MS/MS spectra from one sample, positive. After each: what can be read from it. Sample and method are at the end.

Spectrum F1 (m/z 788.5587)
184.072 : 10000, 785.588 : 2617, 784.586 : 2412, 788.560 : 1420 precursor, 185.075 : 1059, 729.483 : 770 C41H71NaO7P+ (loss of C3H9N), 786.589 : 658, 146.979 : 311, 730.494 : 258, 186.075 : 207
Result: Ion formula probably C44H80NNaO7P+. Likely class: Glycerophospholipids. Another ion of the same compound would help confirm this. Estimated probability 0.86. Observed at 5.8 min.

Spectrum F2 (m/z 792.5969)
184.072 : 10000 C5H15NO4P+, 792.590 : 2532 precursor, 790.565 : 745, 502.327 : 524 C26H49NO6P+, 788.565 : 512, 789.560 : 506, 781.551 : 448, 163.009 : 390, 722.496 : 373, 729.477 : 367
Result: Tentatively the lipid PC O-38:6 (C46H82NO7P, [M+H]+). A better scan would help confirm this. Estimated probability 0.65. Observed at 5.7 min.

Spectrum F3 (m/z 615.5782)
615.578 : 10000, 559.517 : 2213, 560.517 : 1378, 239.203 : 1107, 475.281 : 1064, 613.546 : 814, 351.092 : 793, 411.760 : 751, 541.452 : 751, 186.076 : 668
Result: Ion formula probably C38H76N2NaO2+. Another ion of the same compound would help confirm this. Observed at 6.2 min.

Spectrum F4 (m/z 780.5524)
780.553 : 10000 precursor, 184.072 : 2542, 721.479 : 2263 C39H71NaO8P+ (loss of C3H9N), 597.485 : 1831, 146.980 : 1151 C2H5NaO4P+, 722.483 : 894, 598.490 : 811, 575.504 : 652, 576.507 : 291, 723.482 : 212
Result: Ion formula probably C42H80NNaO8P+. Likely class: Glycerophospholipids. Estimated probability 0.62. Observed at 5.8 min.

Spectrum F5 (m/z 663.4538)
551.330 : 10000 C34H48O4P+, 495.261 : 7255 C30H40O4P+, 607.396 : 6802 C38H56O4P+ (loss of C4H8), 608.400 : 5903, 661.463 : 5405, 552.342 : 4008, 496.275 : 2793, 497.265 : 2793, 661.543 : 2522, 501.504 : 2073
Result: [M+H]+ of C42H63O4P; best candidate, uncertain: Tris(2,4-di-tert-butylphenyl)phosphate, CC(C)(C)c1ccc(OP(=O)(Oc2ccc(C(C)(C)C)cc2C(C)(C)C)Oc2ccc(C(C)(C)C)cc2C(C)(C)C)c(C(C)(C)C)c1. Likely class: Organic phosphoric acids and derivatives. Estimated probability 0.52. Observed at 6.3 min.
Chance of each structure for C42H63O4P [M+H]+: Tris(2,4-di-tert-butylphenyl)phosphate, CC(C)(C)c1ccc(OP(=O)(Oc2ccc(C(C)(C)C)cc2C(C)(C)C)Oc2ccc(C(C)(C)C)cc2C(C)(C)C)c(C(C)(C)C)c1, p=0.52; tris(2,6-ditert-butylphenyl) phosphate, CC(C)(C)c1cccc(C(C)(C)C)c1OP(=O)(Oc1c(C(C)(C)C)cccc1C(C)(C)C)Oc1c(C(C)(C)C)cccc1C(C)(C)C, p=0.06; not listed, p=0.42

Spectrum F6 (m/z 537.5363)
282.277 : 10000 C18H36NO+, 537.532 : 6265 precursor, 299.303 : 3899 C18H39N2O+, 281.296 : 2656 C18H37N2+, 283.278 : 1504, 300.309 : 884, 301.307 : 414, 254.251 : 264, 284.286 : 246, 534.363 : 241
Result: Tentatively N-[2-(hexadecanoylamino)ethyl]hexadecanamide, CCCCCCCCCCCCCCCC(=O)NCCNC(=O)CCCCCCCCCCCCCCC or a related isomer (C34H68N2O2, [M+H]+). Likely class: Fatty Acyls. Estimated probability 0.67. Observed at 6.1 min.
Chance of each structure for C34H68N2O2 [M+H]+: N-[2-(hexadecanoylamino)ethyl]hexadecanamide, CCCCCCCCCCCCCCCC(=O)NCCNC(=O)CCCCCCCCCCCCCCC, p=0.67; not listed, p=0.33

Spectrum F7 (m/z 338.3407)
338.341 : 10000 precursor, 321.314 : 1957 C22H41O+ (loss of NH3), 303.303 : 953 C22H39+ (loss of H2O + NH3), 97.100 : 833 C7H13+, 114.092 : 562 C6H12NO+, 111.115 : 518 C8H15+, 135.117 : 478 C10H15+, 322.320 : 453, 163.146 : 441, 226.215 : 437 C14H28NO+
Result: Tentatively the lipid FA 22:1 amide (C22H43NO, [M+H]+). Estimated probability 0.50. Observed at 6.0 min.

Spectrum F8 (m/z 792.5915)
184.072 : 10000 C5H15NO4P+, 792.587 : 3984 precursor, 789.557 : 1467, 790.566 : 1355, 185.073 : 1112, 788.571 : 1024, 780.571 : 618, 606.496 : 562 C37H69NO3P+, 730.491 : 518, 781.554 : 506
Result: Likely the lipid PC O-38:6 (C46H82NO7P, [M+H]+). Estimated probability 0.70. Observed at 5.8 min.

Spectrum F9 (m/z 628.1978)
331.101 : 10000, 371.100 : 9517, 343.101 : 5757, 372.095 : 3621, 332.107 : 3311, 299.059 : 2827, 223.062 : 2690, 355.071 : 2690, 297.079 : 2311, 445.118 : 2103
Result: Reads as siloxane background ion. A better scan would help confirm this. Estimated probability 0.92. Observed at 5.8 min.

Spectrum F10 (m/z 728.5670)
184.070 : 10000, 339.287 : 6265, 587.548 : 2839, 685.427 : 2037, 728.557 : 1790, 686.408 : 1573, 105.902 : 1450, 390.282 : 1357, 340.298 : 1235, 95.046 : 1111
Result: Ion formula probably C41H79NO7P+. A better scan would help confirm this. Observed at 6.3 min.

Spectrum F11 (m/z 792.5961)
184.072 : 10000 C5H15NO4P+, 792.596 : 3662, 789.569 : 1854, 788.557 : 1754, 730.487 : 939, 185.077 : 756, 790.590 : 696, 780.541 : 661, 606.501 : 383, 605.483 : 338
Result: C46H83NO7P+; most likely C46H82NO7P as [M+H]+. No structure assigned. Likely class: Glycerophospholipids. Estimated probability 0.82. Observed at 5.9 min.

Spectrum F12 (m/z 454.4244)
436.416 : 10000 C28H54NO2+ (loss of H2O), 454.427 : 8003 precursor, 166.122 : 2411 C10H16NO+, 184.132 : 2203 C10H18NO2+, 270.310 : 2177, 437.408 : 1708, 138.127 : 1460 C9H16N+, 408.414 : 1281, 253.098 : 717, 167.123 : 661
Result: The ion is C28H56NO3+. A better scan would help confirm this. Estimated probability 0.93. Observed at 5.9 min.

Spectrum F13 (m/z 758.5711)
184.072 : 10000 C5H15NO4P+, 758.571 : 5996 precursor, 185.075 : 595
Result: Tentatively the lipid PC 34:2 (C42H80NO8P, [M+H]+). Estimated probability 0.54. Observed at 5.6 min.

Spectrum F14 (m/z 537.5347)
282.278 : 10000 C18H36NO+, 537.538 : 4966 precursor, 281.294 : 3320 C18H37N2+, 299.306 : 2986 C18H39N2O+, 283.280 : 2681, 300.310 : 966, 447.096 : 493, 170.905 : 433, 284.285 : 404, 517.368 : 374
Result: Tentatively N-[2-(hexadecanoylamino)ethyl]hexadecanamide, CCCCCCCCCCCCCCCC(=O)NCCNC(=O)CCCCCCCCCCCCCCC or a related isomer (C34H68N2O2, [M+H]+). Likely class: Fatty Acyls. Estimated probability 0.65. Observed at 6.0 min.
Chance of each structure for C34H68N2O2 [M+H]+: N-[2-(hexadecanoylamino)ethyl]hexadecanamide, CCCCCCCCCCCCCCCC(=O)NCCNC(=O)CCCCCCCCCCCCCCC, p=0.65; not listed, p=0.35

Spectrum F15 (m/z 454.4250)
436.413 : 10000 C28H54NO2+ (loss of H2O), 454.423 : 4207 precursor, 437.418 : 3782, 166.121 : 3066, 270.314 : 2627 C18H40N+, 184.134 : 2400 C10H18NO2+, 138.125 : 1033, 413.256 : 653, 408.419 : 615 C27H54NO+ (loss of CH2O2), 121.101 : 478 C9H13+
Result: Tentatively 10-(octadecylamino)-10-oxodecanoic acid, CCCCCCCCCCCCCCCCCCNC(=O)CCCCCCCCC(=O)O or a related isomer (C28H55NO3, [M+H]+). Likely class: Fatty Acyls. Estimated probability 0.64. Observed at 5.9 min.
Chance of each structure for C28H55NO3 [M+H]+: 10-(octadecylamino)-10-oxodecanoic acid, CCCCCCCCCCCCCCCCCCNC(=O)CCCCCCCCC(=O)O, p=0.64; not listed, p=0.36

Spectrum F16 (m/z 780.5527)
184.072 : 10000, 780.553 : 5225 precursor, 721.479 : 1696 C39H71NaO8P+ (loss of C3H9N), 597.484 : 1493, 146.980 : 922, 722.479 : 643, 598.490 : 624, 575.503 : 571, 185.075 : 458, 125.000 : 219
Result: Ion formula probably C42H80NNaO8P+. Likely class: Glycerophospholipids. Estimated probability 0.62. Observed at 6.0 min.

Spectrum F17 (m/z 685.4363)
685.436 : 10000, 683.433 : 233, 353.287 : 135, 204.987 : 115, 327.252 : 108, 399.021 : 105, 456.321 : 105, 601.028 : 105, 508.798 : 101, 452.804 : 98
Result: The ion is C42H63NaO4P+. Another ion of the same compound would help confirm this. Observed at 6.3 min.

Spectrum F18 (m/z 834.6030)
184.072 : 10000 C5H15NO4P+, 834.602 : 3835 precursor, 830.565 : 2729, 831.580 : 2546, 648.509 : 1809 C39H71NO4P+, 832.583 : 1733, 780.556 : 1549 C44H79NO8P+ (loss of C4H6), 647.499 : 1256 C36H72O7P+, 771.485 : 1223, 781.555 : 888 C48H78O6P+ (loss of 2 H2O + NH3)
Result: Likely the lipid PC 40:6 (C48H84NO8P, [M+H]+). Estimated probability 0.78. Observed at 5.5 min.

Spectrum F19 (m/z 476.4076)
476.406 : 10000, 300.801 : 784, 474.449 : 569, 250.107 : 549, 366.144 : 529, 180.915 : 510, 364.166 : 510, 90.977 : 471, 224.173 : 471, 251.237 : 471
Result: Ion formula probably C28H55NNaO3+. Another ion of the same compound would help confirm this. Observed at 5.9 min.

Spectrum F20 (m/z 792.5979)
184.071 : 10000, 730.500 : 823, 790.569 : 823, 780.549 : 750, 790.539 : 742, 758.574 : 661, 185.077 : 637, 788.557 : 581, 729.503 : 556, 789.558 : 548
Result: Ion formula probably C46H83NO7P+. Likely class: Glycerophospholipids. Estimated probability 0.59. Observed at 5.7 min.

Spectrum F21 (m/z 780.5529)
780.553 : 10000 precursor, 184.072 : 3384, 721.479 : 1735 C39H71NaO8P+ (loss of C3H9N), 597.487 : 1571, 146.980 : 965, 575.503 : 706, 722.479 : 705, 598.488 : 688, 576.506 : 261, 723.484 : 154
Result: Ion formula probably C42H80NNaO8P+. Likely class: Glycerophospholipids. Estimated probability 0.62. Observed at 5.8 min.

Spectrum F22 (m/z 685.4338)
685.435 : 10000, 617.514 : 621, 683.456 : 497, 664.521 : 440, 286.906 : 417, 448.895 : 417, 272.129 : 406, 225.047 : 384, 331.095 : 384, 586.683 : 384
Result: The ion is C42H63NaO4P+. Another ion of the same compound would help confirm this. Observed at 6.3 min.

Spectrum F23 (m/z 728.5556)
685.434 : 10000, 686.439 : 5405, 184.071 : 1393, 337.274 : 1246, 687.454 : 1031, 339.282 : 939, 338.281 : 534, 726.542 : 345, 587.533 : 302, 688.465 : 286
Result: Ion formula probably C41H79NO7P+. A better scan would help confirm this. Much of the strong signal is not assigned to this ion. Observed at 6.3 min.

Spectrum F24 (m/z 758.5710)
184.072 : 10000 C5H15NO4P+, 758.572 : 5913 precursor, 185.075 : 582
Result: Tentatively the lipid PC 34:2 (C42H80NO8P, [M+H]+). Estimated probability 0.55. Observed at 5.6 min.

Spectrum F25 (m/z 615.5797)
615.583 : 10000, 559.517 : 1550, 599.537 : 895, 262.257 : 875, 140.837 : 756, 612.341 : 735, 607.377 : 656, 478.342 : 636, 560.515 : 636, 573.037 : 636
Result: Ion formula probably C38H76N2NaO2+. Another ion of the same compound would help confirm this. Observed at 6.2 min.

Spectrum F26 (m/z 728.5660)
184.072 : 10000 C5H15NO4P+, 339.284 : 3625, 685.428 : 2900, 728.561 : 2659 precursor, 725.515 : 2417, 686.431 : 2386, 587.540 : 1964 C39H71O3+, 340.279 : 1873, 543.494 : 1389, 668.486 : 1329
Result: Ion formula probably C41H79NO7P+. Likely class: Glycerophospholipids. A better scan would help confirm this. Estimated probability 0.86. Observed at 6.2 min.

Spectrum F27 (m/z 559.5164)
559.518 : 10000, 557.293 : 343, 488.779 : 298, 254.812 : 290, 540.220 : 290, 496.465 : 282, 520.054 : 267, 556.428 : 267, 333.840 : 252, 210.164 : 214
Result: Ion formula probably C34H68N2NaO2+. Another ion of the same compound would help confirm this. Observed at 6.0 min.

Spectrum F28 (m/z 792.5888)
184.072 : 10000 C5H15NO4P+, 792.590 : 4087 precursor, 789.565 : 1913, 185.075 : 1479, 790.567 : 904, 729.491 : 839, 780.552 : 828, 788.564 : 701, 146.980 : 625, 653.541 : 521
Result: Likely the lipid PC O-38:6 (C46H82NO7P, [M+H]+). Estimated probability 0.80. Observed at 5.8 min.

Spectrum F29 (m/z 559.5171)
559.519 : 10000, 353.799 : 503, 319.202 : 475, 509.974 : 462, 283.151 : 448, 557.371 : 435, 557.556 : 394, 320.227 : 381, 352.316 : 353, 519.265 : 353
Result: Ion formula probably C34H68N2NaO2+. Another ion of the same compound would help confirm this. Observed at 6.0 min.

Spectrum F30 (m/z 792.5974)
184.072 : 10000 C5H15NO4P+, 790.576 : 1267, 789.557 : 1005, 788.552 : 998, 185.077 : 918, 781.565 : 845, 653.568 : 648, 780.557 : 422, 721.480 : 379, 187.076 : 371
Result: C46H83NO7P+; most likely C46H82NO7P as [M+H]+. No structure assigned. Likely class: Glycerophospholipids. A better scan would help confirm this. Estimated probability 0.76. Observed at 5.7 min.

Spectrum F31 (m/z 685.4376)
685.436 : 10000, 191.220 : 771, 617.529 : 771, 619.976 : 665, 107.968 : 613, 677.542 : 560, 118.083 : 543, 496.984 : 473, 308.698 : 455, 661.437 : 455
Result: The ion is C42H63NaO4P+. Another ion of the same compound would help confirm this. Observed at 6.3 min.

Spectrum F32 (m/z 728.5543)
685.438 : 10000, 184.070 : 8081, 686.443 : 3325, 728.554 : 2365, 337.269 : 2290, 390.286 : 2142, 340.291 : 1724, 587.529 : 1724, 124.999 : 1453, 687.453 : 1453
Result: The ion is C41H79NO7P+. A better scan would help confirm this. Observed at 6.3 min.

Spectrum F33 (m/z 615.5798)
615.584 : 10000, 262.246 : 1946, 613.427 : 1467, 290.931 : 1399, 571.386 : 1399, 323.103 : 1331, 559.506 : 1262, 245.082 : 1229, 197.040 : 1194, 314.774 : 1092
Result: Ion formula probably C38H76N2NaO2+. Another ion of the same compound would help confirm this. Observed at 6.2 min.

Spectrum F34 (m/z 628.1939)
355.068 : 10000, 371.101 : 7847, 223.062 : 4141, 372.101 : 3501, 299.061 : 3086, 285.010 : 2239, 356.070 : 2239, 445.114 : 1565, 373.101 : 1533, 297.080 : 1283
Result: Reads as siloxane background ion. Estimated probability 0.95. Observed at 5.8 min.

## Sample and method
Sample origin: Homo sapiens
Instrument: maXis
Study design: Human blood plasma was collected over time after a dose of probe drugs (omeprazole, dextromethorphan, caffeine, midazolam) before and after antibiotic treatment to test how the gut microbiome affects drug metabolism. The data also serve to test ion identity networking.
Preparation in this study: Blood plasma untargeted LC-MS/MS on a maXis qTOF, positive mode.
Run details: time: 060 min after dosing; treatment: probe drugs (omeprazole, dextromethorphan, caffeine, midazolam); clinical group: after antibiotics; method: LC-MS/MS positive mode maXis; material: blood plasma
Dataset: INN - Drug Metabolism Blood
